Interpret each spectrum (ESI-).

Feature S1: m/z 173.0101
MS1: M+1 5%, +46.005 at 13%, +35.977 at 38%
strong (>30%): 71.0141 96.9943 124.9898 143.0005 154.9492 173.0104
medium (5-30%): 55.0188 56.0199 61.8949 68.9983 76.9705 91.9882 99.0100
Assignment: Ion C6H5O6-, likely [M-H]- of C6H6O6; structure open. Eluted at 551 s. Collision energy 53.

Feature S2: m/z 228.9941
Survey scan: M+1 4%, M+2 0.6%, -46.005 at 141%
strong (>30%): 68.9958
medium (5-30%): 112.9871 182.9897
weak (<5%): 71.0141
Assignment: Best ion formula, uncertain: C4H3F6O4-. Confidence 0.84. Eluted at 554 s. Collision energy 53.
Assigned peaks: m/z 68.9958 CF3- loss of C3H3F3O4; m/z 182.9897 C3HF6O2- loss of CH2O2

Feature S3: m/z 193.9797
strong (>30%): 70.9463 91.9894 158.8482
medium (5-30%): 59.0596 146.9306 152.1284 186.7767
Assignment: Reads as inorganic or metal-containing ion. Confidence 0.80. Eluted at 554 s. Collision energy 53.

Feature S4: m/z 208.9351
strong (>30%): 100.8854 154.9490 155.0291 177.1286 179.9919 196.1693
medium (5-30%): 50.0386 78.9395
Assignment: Reads as inorganic or metal-containing ion. A better scan would help confirm this. Confidence 0.78. Eluted at 554 s. Collision energy 53.

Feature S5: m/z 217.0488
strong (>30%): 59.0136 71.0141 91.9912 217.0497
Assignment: Best ion formula, uncertain: C6H14ClO6-. Confidence 0.66. The spectrum may be mixed. Eluted at 556 s. Collision energy 53.
Assigned peaks: m/z 59.0136 C2H3O2- loss of C4H11ClO4; m/z 71.0141 C3H3O2- loss of C3H11ClO4; m/z 217.0497 C6H14ClO6- precursor

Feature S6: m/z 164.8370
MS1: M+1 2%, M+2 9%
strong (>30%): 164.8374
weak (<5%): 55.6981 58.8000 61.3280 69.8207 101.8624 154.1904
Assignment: Reads as inorganic or metal-containing ion. A better scan would help confirm this. Confidence 0.78. Eluted at 557 s. Collision energy 53.

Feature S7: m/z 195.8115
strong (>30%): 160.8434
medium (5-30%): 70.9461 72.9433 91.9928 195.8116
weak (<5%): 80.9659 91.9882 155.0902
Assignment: Reads as inorganic or metal-containing ion. A better scan would help confirm this. Confidence 0.76. The spectrum may be mixed. Eluted at 557 s. Collision energy 53.

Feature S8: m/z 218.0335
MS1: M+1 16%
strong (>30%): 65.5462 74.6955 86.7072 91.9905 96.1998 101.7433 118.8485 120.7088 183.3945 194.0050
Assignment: Best ion formula, uncertain: C6H9N3O4P-. Another ion of the same compound would help confirm this. Much of the strong signal is not assigned to this ion. Eluted at 557 s. Collision energy 53.

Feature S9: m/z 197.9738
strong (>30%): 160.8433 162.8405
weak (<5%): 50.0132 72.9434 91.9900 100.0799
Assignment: Reads as inorganic or metal-containing ion. Confidence 0.80. The spectrum may be mixed. Eluted at 557 s. Collision energy 53.

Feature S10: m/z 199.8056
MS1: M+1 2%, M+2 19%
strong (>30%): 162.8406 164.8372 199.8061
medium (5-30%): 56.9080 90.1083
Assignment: Reads as inorganic or metal-containing ion. Confidence 0.65. Eluted at 560 s. Collision energy 53.

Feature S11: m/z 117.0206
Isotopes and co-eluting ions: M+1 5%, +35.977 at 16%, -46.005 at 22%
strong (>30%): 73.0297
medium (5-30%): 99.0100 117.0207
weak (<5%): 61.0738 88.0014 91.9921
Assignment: Best ion formula, uncertain: C5HN4-. Another ion of the same compound would help confirm this. Eluted at 560 s. Collision energy 53.

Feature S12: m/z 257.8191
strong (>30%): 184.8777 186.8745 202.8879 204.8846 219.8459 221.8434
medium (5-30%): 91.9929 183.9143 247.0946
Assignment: Reads as inorganic or metal-containing ion. Confidence 0.80. Eluted at 560 s. Collision energy 53.

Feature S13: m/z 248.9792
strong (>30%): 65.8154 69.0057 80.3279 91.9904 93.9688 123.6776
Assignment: Reads as inorganic or metal-containing ion. A better scan would help confirm this. Confidence 0.78. Eluted at 561 s. Collision energy 53.

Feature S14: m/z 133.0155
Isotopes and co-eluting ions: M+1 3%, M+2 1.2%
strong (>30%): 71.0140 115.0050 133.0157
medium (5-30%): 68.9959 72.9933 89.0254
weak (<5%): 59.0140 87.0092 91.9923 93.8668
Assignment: Best ion formula, uncertain: C5HN4O-. A better scan would help confirm this. Eluted at 563 s. Collision energy 53.

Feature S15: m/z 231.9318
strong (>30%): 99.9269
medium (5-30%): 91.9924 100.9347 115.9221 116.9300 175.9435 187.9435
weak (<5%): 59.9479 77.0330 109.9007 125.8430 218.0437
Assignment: Reads as inorganic or metal-containing ion. Confidence 0.80. Eluted at 563 s. Collision energy 53.

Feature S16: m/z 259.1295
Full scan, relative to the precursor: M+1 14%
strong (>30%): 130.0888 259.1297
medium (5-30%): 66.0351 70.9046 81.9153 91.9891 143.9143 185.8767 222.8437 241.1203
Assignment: Ion formula C11H19N2O5-; adduct and structure open. A better scan would help confirm this. Eluted at 564 s. Collision energy 53.

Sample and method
Species: Mus musculus
MS platform: Thermo Q Exactive Orbitrap
Time: 4 h after injection
Treatment: intracerebroventricular leptin
Material: duodenum intestinal content
Dose: 3 µg per mouse
This injection: sample source: Intestinal content; chromatography: HILIC; Merck SeQuant ZIC-HILIC (150 x 2.1 mm, 5 µm)
Title: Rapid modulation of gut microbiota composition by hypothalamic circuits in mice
